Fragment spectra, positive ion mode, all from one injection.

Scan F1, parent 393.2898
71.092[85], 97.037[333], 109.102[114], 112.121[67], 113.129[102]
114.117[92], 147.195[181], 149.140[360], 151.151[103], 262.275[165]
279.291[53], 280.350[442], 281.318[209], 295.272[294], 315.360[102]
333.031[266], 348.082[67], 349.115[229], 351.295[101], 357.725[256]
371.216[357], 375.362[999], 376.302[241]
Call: By mass alone: 149.140 C5H17N4O+, 109.102 C8H13+. Formula: undetermined. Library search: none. It comes off at 129 s.

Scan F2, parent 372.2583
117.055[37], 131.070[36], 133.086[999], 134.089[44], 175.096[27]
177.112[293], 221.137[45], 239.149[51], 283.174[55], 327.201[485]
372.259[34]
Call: Ion formula probably C16H38NO8+. (p = 0.57). It comes off at 190 s.
Candidates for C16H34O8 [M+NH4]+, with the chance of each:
CCOCCOCCOCCOCCOCCOCCOCCO, p=0.28
CCC(O)COCCOCCOCCOCCOCCOCCO, p=0.05
none of these, p=0.67
Peak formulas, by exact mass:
133.086: C6H13O3+
177.112: C8H17O4+ (loss of C8H21NO4)
239.149: C10H23O6+ (loss of C6H15NO2)
283.174: C12H27O7+ (loss of C4H11NO)
327.201: C14H31O8+ (loss of C2H7N)
372.259: C16H38NO8+ (precursor)

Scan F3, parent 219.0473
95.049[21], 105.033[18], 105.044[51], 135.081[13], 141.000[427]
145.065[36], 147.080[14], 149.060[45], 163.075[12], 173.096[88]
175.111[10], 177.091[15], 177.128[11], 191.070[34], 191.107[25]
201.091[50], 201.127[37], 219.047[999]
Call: [M+H]+ of C12H10O2S, probably Diphenylsulfone, O=S(=O)(c1ccccc1)c1ccccc1. Class: Benzene and substituted derivatives. (p = 0.89). It comes off at 356 s.
Candidates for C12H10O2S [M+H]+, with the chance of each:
Diphenylsulfone, O=S(=O)(c1ccccc1)c1ccccc1, p=0.89
none of these, p=0.11
Peak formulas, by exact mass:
95.049: C6H7O+ (loss of C6H4OS)
105.033: C7H5O+ (loss of C5H6OS)
141.000: C6H5O2S+ (*S(=O)(=O)c1ccccc1)
145.065: C10H9O+ (loss of C2H2OS)
149.060: C9H9O2+ (loss of C3H2S)
219.047: C12H11O2S+ (precursor)

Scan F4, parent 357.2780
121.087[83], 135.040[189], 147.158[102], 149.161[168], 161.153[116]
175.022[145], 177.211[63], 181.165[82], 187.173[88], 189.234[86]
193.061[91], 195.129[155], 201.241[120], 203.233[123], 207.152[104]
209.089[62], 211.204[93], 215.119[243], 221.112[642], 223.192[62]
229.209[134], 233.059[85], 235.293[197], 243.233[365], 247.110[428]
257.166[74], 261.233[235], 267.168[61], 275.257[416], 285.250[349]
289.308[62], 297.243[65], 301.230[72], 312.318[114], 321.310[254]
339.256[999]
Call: Ion formula probably C24H37O2+. Much of the strong signal is not assigned to this ion. It comes off at 529 s.

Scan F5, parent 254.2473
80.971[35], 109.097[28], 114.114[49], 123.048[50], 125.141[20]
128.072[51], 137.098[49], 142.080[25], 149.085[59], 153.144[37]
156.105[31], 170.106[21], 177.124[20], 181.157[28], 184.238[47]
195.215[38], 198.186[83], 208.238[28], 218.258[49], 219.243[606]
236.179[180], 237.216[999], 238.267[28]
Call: Ion formula probably C16H32NO+. Much of the strong signal is not assigned to this ion. It comes off at 638 s.

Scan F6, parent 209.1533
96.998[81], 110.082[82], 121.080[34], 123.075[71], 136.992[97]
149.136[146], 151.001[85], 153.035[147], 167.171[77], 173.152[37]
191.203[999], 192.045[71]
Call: The ion is C13H21O2+. A better scan would help confirm this. Much of the strong signal is not assigned to this ion. It comes off at 767 s.

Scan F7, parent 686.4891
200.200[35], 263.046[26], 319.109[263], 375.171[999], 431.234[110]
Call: Formula candidates: C41H69NO5P+ 0.37. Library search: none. It comes off at 817 s.

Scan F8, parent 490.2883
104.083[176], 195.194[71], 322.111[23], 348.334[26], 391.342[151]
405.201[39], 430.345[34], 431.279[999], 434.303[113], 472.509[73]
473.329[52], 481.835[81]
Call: [M+Na]+ of LPC 14:0, C22H46NO7P. A better scan would help confirm this. (p = 0.92). It comes off at 861 s.

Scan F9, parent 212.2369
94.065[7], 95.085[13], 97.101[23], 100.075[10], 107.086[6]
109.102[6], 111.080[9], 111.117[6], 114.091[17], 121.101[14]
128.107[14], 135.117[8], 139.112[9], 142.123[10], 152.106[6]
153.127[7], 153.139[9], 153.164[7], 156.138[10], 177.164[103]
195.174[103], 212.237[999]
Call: By mass alone: 153.164 C11H21+, 111.117 C8H15+, 97.101 C7H13+. Formula: undetermined. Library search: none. It comes off at 1216 s.

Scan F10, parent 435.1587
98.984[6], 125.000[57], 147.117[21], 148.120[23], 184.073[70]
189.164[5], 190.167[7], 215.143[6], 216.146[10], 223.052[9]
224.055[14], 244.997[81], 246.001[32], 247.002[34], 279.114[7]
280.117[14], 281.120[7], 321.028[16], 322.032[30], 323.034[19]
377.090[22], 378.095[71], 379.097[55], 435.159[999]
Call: Precursor loses C4H8 to 379.097. By mass alone: 147.117 C11H15+. Formula: undetermined. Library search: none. It comes off at 1258 s.

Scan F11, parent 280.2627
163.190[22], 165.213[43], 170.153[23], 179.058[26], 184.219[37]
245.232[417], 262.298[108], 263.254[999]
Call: The ion is C18H34NO+. A better scan would help confirm this. Much of the strong signal is not assigned to this ion. It comes off at 1625 s.

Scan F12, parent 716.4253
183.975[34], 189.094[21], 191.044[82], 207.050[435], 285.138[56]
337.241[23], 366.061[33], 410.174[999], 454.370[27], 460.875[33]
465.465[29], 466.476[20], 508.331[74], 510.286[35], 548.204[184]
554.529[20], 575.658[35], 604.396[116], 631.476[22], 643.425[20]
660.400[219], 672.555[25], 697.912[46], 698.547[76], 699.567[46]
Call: Formula candidates: C42H58N3O7+ 0.10. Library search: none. It comes off at 1731 s.

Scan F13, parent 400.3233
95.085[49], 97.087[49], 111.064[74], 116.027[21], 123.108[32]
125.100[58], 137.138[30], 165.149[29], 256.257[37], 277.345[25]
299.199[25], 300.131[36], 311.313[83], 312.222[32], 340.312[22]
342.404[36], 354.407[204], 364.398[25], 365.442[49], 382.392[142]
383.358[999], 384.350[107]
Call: The ion is C23H46NO2S+. A better scan would help confirm this. Much of the strong signal is not assigned to this ion. It comes off at 1944 s.

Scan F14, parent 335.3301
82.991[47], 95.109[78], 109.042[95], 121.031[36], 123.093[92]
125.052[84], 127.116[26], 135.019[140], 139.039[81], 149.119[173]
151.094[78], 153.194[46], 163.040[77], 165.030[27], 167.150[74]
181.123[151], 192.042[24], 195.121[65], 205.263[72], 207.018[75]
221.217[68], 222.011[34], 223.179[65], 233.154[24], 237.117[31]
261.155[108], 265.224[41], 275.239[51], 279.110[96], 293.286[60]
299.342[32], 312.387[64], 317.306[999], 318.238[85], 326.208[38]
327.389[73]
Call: The ion is C23H43O+. A better scan would help confirm this. Much of the strong signal is not assigned to this ion. It comes off at 2211 s.

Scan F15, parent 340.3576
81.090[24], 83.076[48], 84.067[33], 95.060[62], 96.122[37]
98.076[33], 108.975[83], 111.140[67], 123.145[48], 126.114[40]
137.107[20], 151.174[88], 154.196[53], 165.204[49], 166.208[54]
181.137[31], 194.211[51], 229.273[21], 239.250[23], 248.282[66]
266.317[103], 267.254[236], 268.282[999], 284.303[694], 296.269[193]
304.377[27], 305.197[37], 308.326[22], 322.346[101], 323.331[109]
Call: Precursor loses NH3 to 323.331. By mass alone: 95.060 C5H7N2+. Formula: undetermined. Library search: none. It comes off at 2422 s.

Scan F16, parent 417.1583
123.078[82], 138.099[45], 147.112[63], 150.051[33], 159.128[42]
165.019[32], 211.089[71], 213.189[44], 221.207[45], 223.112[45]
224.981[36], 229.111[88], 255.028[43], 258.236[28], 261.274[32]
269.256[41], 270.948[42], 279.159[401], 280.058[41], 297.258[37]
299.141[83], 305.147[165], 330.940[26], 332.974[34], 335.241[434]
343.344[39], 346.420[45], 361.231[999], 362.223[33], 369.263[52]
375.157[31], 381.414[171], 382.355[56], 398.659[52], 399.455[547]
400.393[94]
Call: Ion formula probably C19H31O6P2+. A better scan would help confirm this. Much of the strong signal is not assigned to this ion. It comes off at 2595 s.

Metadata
Organism: Homo sapiens
Mass spectrometer: LTQ Orbitrap Velos
This injection: method: lipidomics, positive mode; time: 3 hours; material: Calu-3 2B4 cells; treatment: MERS-CoV delta35 mutant infection
Study: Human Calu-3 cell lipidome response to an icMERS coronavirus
